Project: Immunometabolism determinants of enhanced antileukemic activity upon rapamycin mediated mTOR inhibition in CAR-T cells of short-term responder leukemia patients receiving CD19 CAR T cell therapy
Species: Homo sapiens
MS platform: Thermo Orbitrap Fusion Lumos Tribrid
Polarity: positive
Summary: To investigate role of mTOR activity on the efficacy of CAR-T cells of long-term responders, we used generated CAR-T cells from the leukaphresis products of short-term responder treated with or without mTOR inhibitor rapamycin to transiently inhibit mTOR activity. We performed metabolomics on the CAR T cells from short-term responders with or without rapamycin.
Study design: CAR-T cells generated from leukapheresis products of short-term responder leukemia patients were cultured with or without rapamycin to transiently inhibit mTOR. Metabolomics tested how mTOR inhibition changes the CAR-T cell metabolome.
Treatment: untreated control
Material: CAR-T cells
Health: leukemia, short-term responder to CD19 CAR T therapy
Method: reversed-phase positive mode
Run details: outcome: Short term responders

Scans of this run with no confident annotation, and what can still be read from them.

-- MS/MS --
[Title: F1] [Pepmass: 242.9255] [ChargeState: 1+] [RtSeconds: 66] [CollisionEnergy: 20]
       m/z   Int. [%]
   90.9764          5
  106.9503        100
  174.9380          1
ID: Likely salt cluster ion: C3H3O6Na3K+. (p = 0.97)

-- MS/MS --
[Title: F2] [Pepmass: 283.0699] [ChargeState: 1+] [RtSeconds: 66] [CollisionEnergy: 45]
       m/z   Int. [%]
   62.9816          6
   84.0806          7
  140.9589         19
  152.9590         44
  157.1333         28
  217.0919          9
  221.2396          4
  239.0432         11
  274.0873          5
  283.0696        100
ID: Fragments with one fitting formula: 84.0806 C5H10N+.

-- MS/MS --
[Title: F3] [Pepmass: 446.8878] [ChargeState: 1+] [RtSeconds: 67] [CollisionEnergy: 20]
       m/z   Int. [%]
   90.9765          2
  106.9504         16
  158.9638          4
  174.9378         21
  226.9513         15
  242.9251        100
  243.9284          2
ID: Likely inorganic or metal-containing ion. (p = 0.80)

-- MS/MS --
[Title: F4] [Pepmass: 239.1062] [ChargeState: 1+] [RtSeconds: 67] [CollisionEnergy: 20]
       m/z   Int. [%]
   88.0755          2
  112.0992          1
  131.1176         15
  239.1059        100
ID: [M+H]+ of C8H18N2O4S, probably 4-(2-Hydroxyethyl)-1-piperazineethanesulfonic acid, O=S(=O)(O)CCN1CCN(CCO)CC1. (p = 0.87).
Ranked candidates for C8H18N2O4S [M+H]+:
  87% 4-(2-Hydroxyethyl)-1-piperazineethanesulfonic acid, O=S(=O)(O)CCN1CCN(CCO)CC1
  13% none of these

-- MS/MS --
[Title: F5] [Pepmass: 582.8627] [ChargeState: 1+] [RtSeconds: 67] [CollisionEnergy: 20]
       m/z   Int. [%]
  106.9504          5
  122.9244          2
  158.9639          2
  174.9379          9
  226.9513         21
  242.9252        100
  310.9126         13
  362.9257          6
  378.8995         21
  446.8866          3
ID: Likely inorganic or metal-containing ion. (p = 0.80)

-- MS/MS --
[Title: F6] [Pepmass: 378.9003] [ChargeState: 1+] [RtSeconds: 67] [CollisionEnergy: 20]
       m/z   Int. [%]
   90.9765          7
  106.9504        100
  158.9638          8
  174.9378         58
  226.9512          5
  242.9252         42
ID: Likely inorganic or metal-containing ion. (p = 0.80)

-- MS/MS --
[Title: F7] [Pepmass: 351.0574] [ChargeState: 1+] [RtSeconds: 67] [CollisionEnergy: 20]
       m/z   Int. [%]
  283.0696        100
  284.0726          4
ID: Likely inorganic or metal-containing ion. A better scan would help confirm this. (p = 0.78)

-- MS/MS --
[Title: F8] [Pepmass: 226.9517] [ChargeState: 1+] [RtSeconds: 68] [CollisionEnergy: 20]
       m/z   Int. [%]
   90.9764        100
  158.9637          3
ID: Likely salt cluster ion: C3H3O6Na4+. (p = 0.97)

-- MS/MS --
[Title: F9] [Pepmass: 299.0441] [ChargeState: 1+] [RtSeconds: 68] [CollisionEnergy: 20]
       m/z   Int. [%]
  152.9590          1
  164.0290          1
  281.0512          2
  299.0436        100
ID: Composition C8H17KN2NaO4S+; not identified further. Another ion of the same compound would help confirm this.

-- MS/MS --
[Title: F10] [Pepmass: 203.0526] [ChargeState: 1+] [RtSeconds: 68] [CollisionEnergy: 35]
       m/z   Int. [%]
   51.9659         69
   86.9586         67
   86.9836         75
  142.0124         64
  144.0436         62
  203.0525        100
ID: Ion formula probably C6H12NaO6+. Much of the strong signal is not assigned to this ion.

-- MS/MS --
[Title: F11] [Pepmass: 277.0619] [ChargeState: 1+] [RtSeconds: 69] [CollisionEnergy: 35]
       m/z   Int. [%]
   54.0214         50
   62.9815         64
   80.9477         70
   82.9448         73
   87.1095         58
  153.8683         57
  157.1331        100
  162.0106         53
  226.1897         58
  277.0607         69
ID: Composition C8H18KN2O4S+; not identified further. Another ion of the same compound would help confirm this. Much of the strong signal is not assigned to this ion.

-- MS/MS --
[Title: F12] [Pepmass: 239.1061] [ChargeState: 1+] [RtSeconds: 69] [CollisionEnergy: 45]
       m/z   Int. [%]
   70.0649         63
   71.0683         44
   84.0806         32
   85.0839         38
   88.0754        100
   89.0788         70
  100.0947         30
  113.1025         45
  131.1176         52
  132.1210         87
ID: Assigned ions: 131.1176 C6H15N2O+, 88.0754 C4H10NO+, 84.0806 C5H10N+, 70.0649 C4H8N+. [M+H]+ of C8H18N2O4S: 4-(2-Hydroxyethyl)-1-piperazineethanesulfonic acid, O=S(=O)(O)CCN1CCN(CCO)CC1. Much of the strong signal is not assigned to this ion.

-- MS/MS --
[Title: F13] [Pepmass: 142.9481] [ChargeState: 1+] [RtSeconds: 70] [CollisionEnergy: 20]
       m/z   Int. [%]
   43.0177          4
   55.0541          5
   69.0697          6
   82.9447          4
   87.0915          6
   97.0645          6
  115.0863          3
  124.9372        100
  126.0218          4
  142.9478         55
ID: Losses from the precursor: H2O to 124.9372.

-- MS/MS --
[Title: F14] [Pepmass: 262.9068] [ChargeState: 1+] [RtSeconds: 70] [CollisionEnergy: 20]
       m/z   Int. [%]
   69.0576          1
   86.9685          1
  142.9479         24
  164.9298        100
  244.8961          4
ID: Likely inorganic or metal-containing ion. (p = 0.80)

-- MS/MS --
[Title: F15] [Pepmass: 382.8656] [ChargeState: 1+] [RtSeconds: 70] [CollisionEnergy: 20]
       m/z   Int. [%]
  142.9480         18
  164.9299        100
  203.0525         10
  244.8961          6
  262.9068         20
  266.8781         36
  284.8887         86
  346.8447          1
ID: Likely inorganic or metal-containing ion. (p = 0.80)

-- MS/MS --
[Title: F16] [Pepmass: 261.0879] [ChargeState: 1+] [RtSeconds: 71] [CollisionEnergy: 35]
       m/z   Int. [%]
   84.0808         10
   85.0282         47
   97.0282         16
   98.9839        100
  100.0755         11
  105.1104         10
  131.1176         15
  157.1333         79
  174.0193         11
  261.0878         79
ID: Fragment formulas: 174.0193 C4H9NNaO3S+, 157.1333 C8H17N2O+, 131.1176 C6H15N2O+, 100.0755 C5H10NO+, 97.0282 C5H5O2+, 85.0282 C4H5O2+. [M+Na]+ of C8H18N2O4S, probably 4-(2-Hydroxyethyl)-1-piperazineethanesulfonic acid, O=S(=O)(O)CCN1CCN(CCO)CC1. (p = 0.81).
Ranked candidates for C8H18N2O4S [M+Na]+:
  81% 4-(2-Hydroxyethyl)-1-piperazineethanesulfonic acid, O=S(=O)(O)CCN1CCN(CCO)CC1
  19% none of these

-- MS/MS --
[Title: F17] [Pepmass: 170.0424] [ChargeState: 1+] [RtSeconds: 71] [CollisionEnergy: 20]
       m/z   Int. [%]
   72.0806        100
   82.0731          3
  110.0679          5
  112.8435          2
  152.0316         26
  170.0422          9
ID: Losses from the precursor: H2O to 152.0316. Composition C5H9NNaO4+; not identified further. A better scan would help confirm this. Much of the strong signal is not assigned to this ion.

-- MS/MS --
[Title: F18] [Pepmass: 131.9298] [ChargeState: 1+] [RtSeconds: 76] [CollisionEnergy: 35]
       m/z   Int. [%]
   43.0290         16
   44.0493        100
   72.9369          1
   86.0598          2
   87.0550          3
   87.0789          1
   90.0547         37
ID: Not annotated. The spectrum may be mixed.

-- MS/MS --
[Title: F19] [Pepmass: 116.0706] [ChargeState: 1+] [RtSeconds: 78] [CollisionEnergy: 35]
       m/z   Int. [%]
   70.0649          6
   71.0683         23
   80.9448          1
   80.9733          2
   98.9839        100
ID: Composition C5H10NO2+; not identified further. Much of the strong signal is not assigned to this ion.

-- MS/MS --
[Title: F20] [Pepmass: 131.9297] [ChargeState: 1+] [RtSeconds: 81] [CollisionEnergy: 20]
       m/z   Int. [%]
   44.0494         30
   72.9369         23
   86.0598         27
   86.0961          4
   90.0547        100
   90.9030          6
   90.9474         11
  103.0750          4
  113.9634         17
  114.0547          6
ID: No confident match or formula. The spectrum may be mixed.

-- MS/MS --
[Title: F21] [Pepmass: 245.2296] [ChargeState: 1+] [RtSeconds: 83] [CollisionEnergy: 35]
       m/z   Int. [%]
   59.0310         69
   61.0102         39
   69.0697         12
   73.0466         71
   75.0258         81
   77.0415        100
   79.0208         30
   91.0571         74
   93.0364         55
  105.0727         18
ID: Ranked ion formulas (unconfirmed): C15H33S+, score 0.10.

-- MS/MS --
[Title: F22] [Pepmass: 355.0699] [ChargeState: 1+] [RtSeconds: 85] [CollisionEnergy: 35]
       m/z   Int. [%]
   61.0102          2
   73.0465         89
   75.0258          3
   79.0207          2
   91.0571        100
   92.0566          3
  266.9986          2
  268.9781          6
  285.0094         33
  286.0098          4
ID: Likely siloxane background ion. (p = 0.95)

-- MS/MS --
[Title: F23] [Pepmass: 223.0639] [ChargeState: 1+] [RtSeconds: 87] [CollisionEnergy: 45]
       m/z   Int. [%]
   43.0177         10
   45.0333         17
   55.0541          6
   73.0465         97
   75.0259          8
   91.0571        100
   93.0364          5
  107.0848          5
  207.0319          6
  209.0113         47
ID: Likely metal adduct ion. (p = 0.91)

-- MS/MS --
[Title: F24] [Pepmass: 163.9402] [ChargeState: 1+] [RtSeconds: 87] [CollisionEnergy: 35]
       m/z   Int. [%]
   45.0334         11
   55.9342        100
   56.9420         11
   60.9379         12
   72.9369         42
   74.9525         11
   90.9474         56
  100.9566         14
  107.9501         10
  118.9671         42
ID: Likely inorganic or metal-containing ion. (p = 0.80)

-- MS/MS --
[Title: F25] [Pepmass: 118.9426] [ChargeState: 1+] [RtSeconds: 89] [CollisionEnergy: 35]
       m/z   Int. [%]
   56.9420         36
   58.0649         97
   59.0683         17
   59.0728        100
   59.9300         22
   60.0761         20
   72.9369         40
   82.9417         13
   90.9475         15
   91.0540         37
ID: Losses from the precursor: CO to 90.9475, CH2O2 to 72.9369.

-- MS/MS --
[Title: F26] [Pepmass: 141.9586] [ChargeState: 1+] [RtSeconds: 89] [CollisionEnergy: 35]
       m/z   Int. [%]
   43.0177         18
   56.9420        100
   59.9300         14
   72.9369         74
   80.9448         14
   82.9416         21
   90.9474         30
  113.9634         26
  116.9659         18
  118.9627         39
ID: Likely inorganic or metal-containing ion. (p = 0.80)

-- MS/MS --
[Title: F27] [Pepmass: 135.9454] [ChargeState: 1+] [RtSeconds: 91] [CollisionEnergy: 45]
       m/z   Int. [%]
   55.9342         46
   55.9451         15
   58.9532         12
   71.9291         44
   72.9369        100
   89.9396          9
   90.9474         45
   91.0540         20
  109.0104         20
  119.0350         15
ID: Likely inorganic or metal-containing ion. (p = 0.80)

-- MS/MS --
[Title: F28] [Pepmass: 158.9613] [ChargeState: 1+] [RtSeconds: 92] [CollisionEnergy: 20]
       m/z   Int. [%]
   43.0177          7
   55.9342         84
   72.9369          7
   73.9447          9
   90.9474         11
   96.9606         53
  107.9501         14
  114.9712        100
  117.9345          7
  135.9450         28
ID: Likely inorganic or metal-containing ion. (p = 0.80)

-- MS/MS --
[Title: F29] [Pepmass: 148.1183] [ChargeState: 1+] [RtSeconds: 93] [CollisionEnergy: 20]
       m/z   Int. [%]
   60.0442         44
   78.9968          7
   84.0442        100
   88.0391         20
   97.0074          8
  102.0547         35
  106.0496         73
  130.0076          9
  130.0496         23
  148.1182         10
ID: Not annotated.

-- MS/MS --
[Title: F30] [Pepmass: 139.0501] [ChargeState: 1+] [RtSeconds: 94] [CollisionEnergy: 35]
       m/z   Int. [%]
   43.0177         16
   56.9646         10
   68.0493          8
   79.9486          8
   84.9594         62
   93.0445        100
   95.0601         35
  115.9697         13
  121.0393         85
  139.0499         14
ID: Losses from the precursor: H2O to 121.0393, CO2 to 95.0601, CH2O2 to 93.0445. Fragment formulas: 121.0393 C6H5N2O+, 95.0601 C5H7N2+, 93.0445 C5H5N2+. [M+H]+ of C6H6N2O2, probably Urocanic acid, O=C(O)C=Cc1cnc[nH]1. (p = 0.84).
Ranked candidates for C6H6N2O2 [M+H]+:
  84% Urocanic acid, O=C(O)C=Cc1cnc[nH]1
  4% 2-(1H-pyrimidin-6-ylidene)acetic acid, O=C(O)C=C1C=CN=CN1
  3% 3-pyrazol-1-ylprop-2-enoic acid, O=C(O)C=Cn1cccn1
  9% none of these
